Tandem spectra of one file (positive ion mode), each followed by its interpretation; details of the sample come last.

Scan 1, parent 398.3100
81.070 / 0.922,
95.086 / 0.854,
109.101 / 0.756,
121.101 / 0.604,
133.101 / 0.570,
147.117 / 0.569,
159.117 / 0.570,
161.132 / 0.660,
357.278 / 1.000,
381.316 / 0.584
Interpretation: Low-mass fragments fit 161.132 C12H17+, 159.117 C12H15+, 147.117 C11H15+, 133.101 C10H13+, 121.101 C9H13+, 109.101 C8H13+, 95.086 C7H11+, 81.070 C6H9+. Elutes at 4.6 min.

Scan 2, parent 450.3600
76.076 / 0.360,
81.070 / 0.205 = C6H9+,
95.086 / 0.198 = C7H11+,
109.101 / 0.196 = C8H13+,
135.117 / 0.202 = C10H15+,
397.310 / 1.000 = C27H41O2+ loss of 2 H2O + NH3,
398.313 / 0.339,
414.344 / 0.386,
415.330 / 0.663,
416.324 / 0.251
Interpretation: Best ion formula, uncertain: C27H48NO4+. A better scan would help confirm this. Elutes at 4.6 min.

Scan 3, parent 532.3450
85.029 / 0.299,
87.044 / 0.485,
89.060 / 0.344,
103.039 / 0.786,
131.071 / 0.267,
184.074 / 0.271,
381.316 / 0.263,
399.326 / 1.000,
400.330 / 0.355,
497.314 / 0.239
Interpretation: Low-mass fragments fit 131.071 C6H11O3+, 103.039 C4H7O3+, 89.060 C4H9O2+, 87.044 C4H7O2+, 85.029 C4H5O2+. Elutes at 4.6 min.

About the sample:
Organism or sample type: Mus musculus
Acquired on: Q Exactive
Study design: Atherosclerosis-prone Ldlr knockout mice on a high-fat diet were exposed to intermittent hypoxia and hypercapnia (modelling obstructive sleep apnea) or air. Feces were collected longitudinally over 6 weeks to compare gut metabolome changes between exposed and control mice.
Run details: treatment: intermittent hypoxia and hypercapnia; time: age 11 weeks; material: feces; medium: high-fat diet; health: obstructive sleep apnea model; method: RPLC positive mode Q Exactive; genotype: Ldlr knockout
Project: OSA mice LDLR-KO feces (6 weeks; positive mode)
